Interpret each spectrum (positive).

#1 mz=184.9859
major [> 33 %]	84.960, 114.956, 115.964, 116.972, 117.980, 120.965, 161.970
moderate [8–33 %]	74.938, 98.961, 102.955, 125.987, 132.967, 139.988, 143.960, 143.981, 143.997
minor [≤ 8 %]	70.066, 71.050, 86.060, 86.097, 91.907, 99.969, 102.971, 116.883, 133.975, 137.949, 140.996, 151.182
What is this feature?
Likely inorganic or metal-containing ion. (p = 0.80). Retention time: 8.8 min.

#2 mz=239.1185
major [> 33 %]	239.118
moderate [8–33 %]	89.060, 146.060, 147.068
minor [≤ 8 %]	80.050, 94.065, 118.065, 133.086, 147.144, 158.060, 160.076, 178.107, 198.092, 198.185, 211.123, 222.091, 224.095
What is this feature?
Likely formula C15H14N2O ([M+H]+, ion C15H15N2O+). A better scan would help confirm this. (p = 0.86). Retention time: 12.1 min.
Fragment ions: 239.118: C15H15N2O+ (precursor); 224.095: C14H12N2O+•; 222.091: C15H12NO+ (loss of NH3); 211.123: C14H15N2+ (loss of CO); 198.092: C13H12NO+ (loss of C2H3N); 160.076: C10H10NO+ (loss of C5H5N); 158.060: C10H8NO+ (loss of C5H7N); 147.068: C9H9NO+•; 146.060: C9H8NO+ (loss of C6H7N); 118.065: C8H8N+; 94.065: C6H8N+; 80.050: C5H6N+
Structure candidates for C15H14N2O [M+H]+, most likely first: 1-methyl-3-(pyridin-4-ylmethyl)-3H-indol-2-one, CN1C(=O)C(Cc2ccncc2)c2ccccc21: 9%; 1-methyl-3-(pyridin-3-ylmethyl)-3H-indol-2-one, CN1C(=O)C(Cc2cccnc2)c2ccccc21: 3%; not listed: 88%

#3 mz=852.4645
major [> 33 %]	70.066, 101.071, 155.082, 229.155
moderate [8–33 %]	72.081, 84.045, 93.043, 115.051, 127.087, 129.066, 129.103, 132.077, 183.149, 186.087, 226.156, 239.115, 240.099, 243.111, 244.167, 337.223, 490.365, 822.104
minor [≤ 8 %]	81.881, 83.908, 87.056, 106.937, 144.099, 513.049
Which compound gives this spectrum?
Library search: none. No confident formula. Small ions: 155.082 C7H11N2O2+, 129.103 C6H13N2O+, 129.066 C5H9N2O2+, 115.051 C4H7N2O2+, 101.071 C4H9N2O+, 87.056 C3H7N2O+, 84.045 C4H6NO+, 72.081 C4H10N+, 70.066 C4H8N+. Often a marker: 84.045 (glutamate or glutamine fragment), 70.066 (proline immonium); isomers are possible. Retention time: 4.3 min.

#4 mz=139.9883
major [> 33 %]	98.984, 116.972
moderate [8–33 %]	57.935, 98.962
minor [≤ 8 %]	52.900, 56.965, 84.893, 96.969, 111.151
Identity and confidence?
Likely inorganic or metal-containing ion. (p = 0.80). Retention time: 6.5 min.

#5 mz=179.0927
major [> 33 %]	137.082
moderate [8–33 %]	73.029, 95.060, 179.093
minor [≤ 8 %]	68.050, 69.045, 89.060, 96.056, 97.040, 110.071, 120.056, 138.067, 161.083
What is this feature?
Likely formula C8H10N4O ([M+H]+, ion C8H11N4O+). A better scan would help confirm this. (p = 0.77). Retention time: 15.2 min.
Fragment ions: 179.093: C8H11N4O+ (precursor); 137.082: C6H9N4+ (loss of C2H2O); 120.056: C6H6N3+ (loss of C2H5NO); 95.060: C5H7N2+ (loss of C3H4N2O); 69.045: C3H5N2+; 68.050: C4H6N+

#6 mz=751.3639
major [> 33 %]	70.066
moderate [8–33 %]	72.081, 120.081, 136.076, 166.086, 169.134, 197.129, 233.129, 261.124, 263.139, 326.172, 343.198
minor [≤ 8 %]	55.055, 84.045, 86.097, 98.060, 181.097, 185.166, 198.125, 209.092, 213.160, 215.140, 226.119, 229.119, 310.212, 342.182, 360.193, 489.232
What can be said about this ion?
Best ion formula, uncertain: C38H51N6O10+. A better scan would help confirm this. (p = 0.68). Retention time: 5.3 min.
Fragment ions: 326.172: C15H24N3O5+; 263.139: C14H19N2O3+; 261.124: C14H17N2O3+; 233.129: C13H17N2O2+; 226.119: C10H16N3O3+; 209.092: C10H13N2O3+; 197.129: C10H17N2O2+; 181.097: C9H13N2O2+; 169.134: C9H17N2O+; 166.086: C9H12NO2+; 136.076: C8H10NO+; 120.081: C8H10N+; 72.081: C4H10N+; 70.066: C4H8N+
Structure candidates for C38H50N6O10 [M+H]+, most likely first: CC(C)C(NC(=O)C1CCCN1C(=O)C(N)Cc1ccc(O)cc1)C(=O)NC(CCC(=O)O)C(=O)N1CCCC1C(=O)NC(Cc1ccccc1)C(=O)O: 30%; not listed: 70%

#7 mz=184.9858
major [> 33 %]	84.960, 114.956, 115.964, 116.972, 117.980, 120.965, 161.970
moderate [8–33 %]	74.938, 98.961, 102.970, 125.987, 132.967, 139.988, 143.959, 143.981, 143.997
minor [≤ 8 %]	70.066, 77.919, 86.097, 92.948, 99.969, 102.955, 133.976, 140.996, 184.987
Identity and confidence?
Likely inorganic or metal-containing ion. (p = 0.80). Retention time: 8.0 min.

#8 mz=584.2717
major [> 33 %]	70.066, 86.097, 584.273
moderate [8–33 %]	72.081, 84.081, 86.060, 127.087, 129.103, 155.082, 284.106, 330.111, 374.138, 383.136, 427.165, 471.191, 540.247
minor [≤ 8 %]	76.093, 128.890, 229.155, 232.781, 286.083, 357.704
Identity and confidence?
Likely formula C24H43N5O8S ([M+Na]+, ion C24H43N5NaO8S+). This ion alone may not settle the call. (p = 0.81). Retention time: 4.2 min.
Fragment ions: 584.273: C24H43N5NaO8S+ (precursor); 471.191: C20H31N4O7S+; 383.136: C14H24N4NaO5S+; 284.106: C12H18N3O3S+; 229.155: C11H21N2O3+; 155.082: C7H11N2O2+; 129.103: C6H13N2O+; 127.087: C6H11N2O+; 86.097: C5H12N+; 86.060: C4H8NO+; 84.081: C5H10N+; 72.081: C4H10N+; 70.066: C4H8N+

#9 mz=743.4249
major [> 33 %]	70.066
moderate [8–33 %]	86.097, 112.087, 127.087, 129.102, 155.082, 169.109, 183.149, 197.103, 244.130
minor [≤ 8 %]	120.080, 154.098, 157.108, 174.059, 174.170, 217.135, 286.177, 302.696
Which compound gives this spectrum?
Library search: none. No confident formula. Small ions: 157.108 C6H13N4O+, 155.082 C7H11N2O2+, 154.098 C7H12N3O+, 129.102 C6H13N2O+, 127.087 C6H11N2O+, 112.087 C5H10N3+, 86.097 C5H12N+, 70.066 C4H8N+. Often a marker: 86.097 (leucine or isoleucine immonium), 70.066 (proline immonium); isomers are possible. Retention time: 4.5 min.

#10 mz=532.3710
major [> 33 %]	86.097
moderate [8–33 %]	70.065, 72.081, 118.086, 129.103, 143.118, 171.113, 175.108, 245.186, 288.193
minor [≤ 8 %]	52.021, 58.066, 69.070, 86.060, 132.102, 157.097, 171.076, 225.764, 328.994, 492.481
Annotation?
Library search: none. No confident formula. Small ions: 171.113 C8H15N2O2+, 143.118 C7H15N2O+, 129.103 C6H13N2O+, 118.086 C5H12NO2+, 86.097 C5H12N+, 72.081 C4H10N+, 70.065 C4H8N+. Often a marker: 86.097 (leucine or isoleucine immonium); isomers are possible. Retention time: 1.9 min.

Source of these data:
MS platform: Q Exactive
Preparation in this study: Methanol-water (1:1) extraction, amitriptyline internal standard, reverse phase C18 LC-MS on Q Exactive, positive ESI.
Time: 0 h
Extract: methanol-water (1:1)
Treatment: none (BHI only)
Method: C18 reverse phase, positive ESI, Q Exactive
Medium: diluted BHI
Setting: anaerobic
Run type: medium control
Project: Bacteroides thetaiotaomicron
Repository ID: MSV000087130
